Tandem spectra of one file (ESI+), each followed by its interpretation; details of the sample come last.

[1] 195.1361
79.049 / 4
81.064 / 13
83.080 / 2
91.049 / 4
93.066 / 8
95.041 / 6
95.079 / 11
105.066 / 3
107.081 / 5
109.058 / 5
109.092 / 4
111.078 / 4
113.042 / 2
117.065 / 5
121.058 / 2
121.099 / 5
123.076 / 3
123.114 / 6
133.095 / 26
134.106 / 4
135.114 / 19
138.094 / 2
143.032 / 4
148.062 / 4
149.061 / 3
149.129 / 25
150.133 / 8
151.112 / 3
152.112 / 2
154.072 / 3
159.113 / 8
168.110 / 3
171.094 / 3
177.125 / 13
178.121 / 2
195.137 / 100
Composition C12H19O2+; not identified further. tR 3.4 min.

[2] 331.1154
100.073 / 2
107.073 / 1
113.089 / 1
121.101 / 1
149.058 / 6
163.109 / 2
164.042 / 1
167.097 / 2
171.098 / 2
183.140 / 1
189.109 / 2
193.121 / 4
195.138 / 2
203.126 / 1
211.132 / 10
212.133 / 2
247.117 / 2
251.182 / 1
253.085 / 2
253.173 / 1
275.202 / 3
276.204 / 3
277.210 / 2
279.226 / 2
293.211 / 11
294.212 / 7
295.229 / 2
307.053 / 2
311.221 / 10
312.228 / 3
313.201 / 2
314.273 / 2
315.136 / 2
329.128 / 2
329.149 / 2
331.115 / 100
Tentative composition C16H20NaO6+. This scan alone may not settle the call. tR 3.5 min.

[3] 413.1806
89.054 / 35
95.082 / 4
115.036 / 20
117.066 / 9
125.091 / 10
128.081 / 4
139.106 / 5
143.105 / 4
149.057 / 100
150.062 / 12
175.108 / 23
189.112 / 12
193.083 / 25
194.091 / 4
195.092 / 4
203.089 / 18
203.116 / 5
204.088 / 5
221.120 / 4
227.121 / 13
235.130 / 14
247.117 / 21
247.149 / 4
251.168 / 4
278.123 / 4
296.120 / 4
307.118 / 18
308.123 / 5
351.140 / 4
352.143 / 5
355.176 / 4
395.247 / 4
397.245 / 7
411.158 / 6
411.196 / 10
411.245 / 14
Tentative composition C20H29O9+. This scan alone may not settle the call. Much of the strong signal is not assigned to this ion. tR 3.5 min.

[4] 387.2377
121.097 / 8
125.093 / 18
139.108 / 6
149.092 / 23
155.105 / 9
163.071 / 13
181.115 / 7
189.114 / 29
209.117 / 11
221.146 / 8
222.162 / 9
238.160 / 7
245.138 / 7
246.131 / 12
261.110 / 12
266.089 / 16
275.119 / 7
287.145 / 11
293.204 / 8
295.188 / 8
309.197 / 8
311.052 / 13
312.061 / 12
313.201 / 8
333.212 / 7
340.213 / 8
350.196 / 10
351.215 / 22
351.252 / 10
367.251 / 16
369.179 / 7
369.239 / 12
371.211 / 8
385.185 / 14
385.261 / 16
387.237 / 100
Composition C20H35O7+; not identified further. This ion alone may not settle the call. tR 3.4 min.

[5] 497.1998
167.048 / 2
175.108 / 5 <C10H16NaO+>
193.123 / 3
235.133 / 5 <C14H19O3+>
253.116 / 2
259.093 / 86
260.096 / 15
261.109 / 66
262.114 / 6
267.161 / 2
269.127 / 2
295.159 / 2
303.134 / 2
317.131 / 3
341.168 / 2
345.202 / 2
377.158 / 11
378.154 / 4
379.174 / 2
437.176 / 27 <C20H30NaO9+ loss of C2H4O2>
438.180 / 9
459.139 / 2
463.304 / 2
494.287 / 3
494.361 / 2
495.194 / 8
495.276 / 7
495.592 / 2
497.201 / 100 <C22H34NaO11+ (precursor)>
Tentative composition C22H34NaO11+. This scan alone may not settle the call. (p = 0.71). tR 3.5 min.

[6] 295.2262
83.079 / 5
95.080 / 6
99.075 / 17
107.051 / 4
107.082 / 5
111.075 / 4
113.093 / 4
117.066 / 4
119.079 / 4
121.098 / 5
123.114 / 6
125.092 / 9
127.071 / 4
133.099 / 4 <C10H13+>
135.115 / 7 <C10H15+>
137.092 / 4
138.095 / 4
139.109 / 5
147.112 / 7
149.088 / 5
149.129 / 8
151.108 / 23
159.114 / 5
161.131 / 17 <C12H17+>
163.111 / 7 <C11H15O+>
165.124 / 7
179.141 / 12 <C12H19O+>
189.111 / 14
231.208 / 4 <C17H27+ loss of CH2O2 + H2O>
241.199 / 5
259.205 / 11 <C18H27O+ loss of 2 H2O>
277.139 / 4
277.217 / 100 <C18H29O2+ loss of H2O>
278.218 / 26
279.223 / 5
295.224 / 58 <C18H31O3+ (precursor)>
Composition C18H31O3+; not identified further. This scan alone may not settle the call. (p = 0.97). tR 3.4 min.

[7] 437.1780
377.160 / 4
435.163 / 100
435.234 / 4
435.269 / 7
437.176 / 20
C20H30NaO9+; most likely C20H30O9 as [M+Na]+. No structure assigned. tR 3.4 min.

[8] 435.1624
97.097 / 1
107.079 / 1
125.091 / 4
133.099 / 1
153.084 / 1
171.100 / 6
175.110 / 3
189.111 / 10 <C9H17O4+>
227.126 / 35
228.131 / 5
229.131 / 1
235.133 / 9 <C14H19O3+>
236.136 / 2
245.137 / 27
246.142 / 4
295.153 / 1
296.155 / 1
317.136 / 3
356.185 / 1
377.157 / 16
378.161 / 1
397.223 / 12
398.225 / 4
415.234 / 35
416.237 / 9
417.245 / 2
433.225 / 4
433.254 / 4
435.163 / 100 <C20H28NaO9+ (precursor)>
Tentative composition C20H28NaO9+. This scan alone may not settle the call. (p = 0.76). tR 3.5 min.

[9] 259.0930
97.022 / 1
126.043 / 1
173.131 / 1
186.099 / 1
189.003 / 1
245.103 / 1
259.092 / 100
Tentative composition C13H16NaO4+. This scan alone may not settle the call. tR 3.5 min.

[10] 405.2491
121.097 / 9
125.090 / 20
137.083 / 4
139.107 / 4
143.100 / 10
146.092 / 4
149.095 / 7 <C10H13O+>
153.064 / 5
164.077 / 4
171.097 / 11
188.102 / 5
189.112 / 42 <C9H17O4+>
209.116 / 5 <C12H17O3+>
217.078 / 5
217.142 / 64 <C11H21O4+>
218.159 / 12
219.140 / 6
227.130 / 32
245.137 / 100 <C12H21O5+>
246.147 / 8
258.098 / 6
274.145 / 5
285.165 / 5
289.161 / 5 <C14H25O6+>
313.202 / 4 <C17H29O5+ loss of C3H8O3>
314.114 / 5
324.140 / 4
369.225 / 30 <C20H33O6+ loss of 2 H2O>
370.228 / 7
385.249 / 5
387.185 / 6
387.238 / 89 <C20H35O7+ loss of H2O>
388.246 / 13
389.210 / 6
389.245 / 6
403.173 / 72
Tentative composition C20H37O8+. tR 3.4 min.

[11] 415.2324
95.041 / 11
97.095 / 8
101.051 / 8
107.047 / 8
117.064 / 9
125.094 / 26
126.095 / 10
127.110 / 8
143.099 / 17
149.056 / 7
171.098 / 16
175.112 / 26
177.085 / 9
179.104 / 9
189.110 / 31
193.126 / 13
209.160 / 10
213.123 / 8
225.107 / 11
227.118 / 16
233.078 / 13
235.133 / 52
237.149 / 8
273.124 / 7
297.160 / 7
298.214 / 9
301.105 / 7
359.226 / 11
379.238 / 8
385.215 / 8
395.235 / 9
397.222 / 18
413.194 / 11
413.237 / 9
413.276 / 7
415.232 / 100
Composition C21H35O8+; not identified further. This scan alone may not settle the call. tR 3.5 min.

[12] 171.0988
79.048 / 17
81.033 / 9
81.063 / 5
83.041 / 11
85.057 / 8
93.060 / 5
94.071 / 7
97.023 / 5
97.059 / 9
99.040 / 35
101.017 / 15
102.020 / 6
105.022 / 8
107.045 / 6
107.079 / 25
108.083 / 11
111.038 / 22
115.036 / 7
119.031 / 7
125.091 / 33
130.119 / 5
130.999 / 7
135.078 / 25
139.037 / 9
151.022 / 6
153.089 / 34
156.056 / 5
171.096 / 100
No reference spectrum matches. No formula scored well. Mass differences fit 2 H2O to 135.078, C4H8 to 115.036. tR 3.4 min.

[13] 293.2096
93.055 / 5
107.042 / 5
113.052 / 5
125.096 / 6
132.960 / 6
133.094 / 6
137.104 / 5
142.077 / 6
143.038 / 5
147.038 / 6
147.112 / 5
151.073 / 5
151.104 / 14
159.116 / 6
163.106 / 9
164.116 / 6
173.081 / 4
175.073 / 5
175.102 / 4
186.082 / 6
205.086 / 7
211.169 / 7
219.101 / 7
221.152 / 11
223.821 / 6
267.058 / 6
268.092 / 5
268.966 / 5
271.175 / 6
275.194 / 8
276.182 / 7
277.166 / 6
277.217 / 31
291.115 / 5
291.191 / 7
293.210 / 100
Tentative composition C18H29O3+. This scan alone may not settle the call. tR 3.5 min.

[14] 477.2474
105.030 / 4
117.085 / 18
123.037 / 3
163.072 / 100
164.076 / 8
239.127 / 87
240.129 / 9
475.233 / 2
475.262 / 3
Tentative composition C26H37O8+. This scan alone may not settle the call. Much of the strong signal is not assigned to this ion. tR 3.4 min.

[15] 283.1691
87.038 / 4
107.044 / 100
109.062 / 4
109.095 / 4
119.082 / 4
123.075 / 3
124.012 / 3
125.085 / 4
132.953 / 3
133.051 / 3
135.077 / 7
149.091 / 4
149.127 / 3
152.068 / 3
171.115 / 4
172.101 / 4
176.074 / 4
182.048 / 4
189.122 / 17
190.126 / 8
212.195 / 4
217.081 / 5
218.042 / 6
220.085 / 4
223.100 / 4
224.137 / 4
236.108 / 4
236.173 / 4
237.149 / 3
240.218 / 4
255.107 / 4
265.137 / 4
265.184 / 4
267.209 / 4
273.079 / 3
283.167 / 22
Tentative composition C19H23O2+. This scan alone may not settle the call. Much of the strong signal is not assigned to this ion. tR 3.5 min.

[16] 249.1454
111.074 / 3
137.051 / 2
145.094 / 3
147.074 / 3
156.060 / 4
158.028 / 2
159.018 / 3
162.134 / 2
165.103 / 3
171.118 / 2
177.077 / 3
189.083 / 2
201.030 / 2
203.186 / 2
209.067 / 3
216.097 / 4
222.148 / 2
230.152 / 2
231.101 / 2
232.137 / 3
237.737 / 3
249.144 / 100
Composition C13H22NaO3+; not identified further. This ion alone may not settle the call. tR 3.5 min.

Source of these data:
Organism: Homo sapiens
Acquired on: maXis
Run details: material: skin; clinical group: healthy
Data set: DrugMetabolism
Accession: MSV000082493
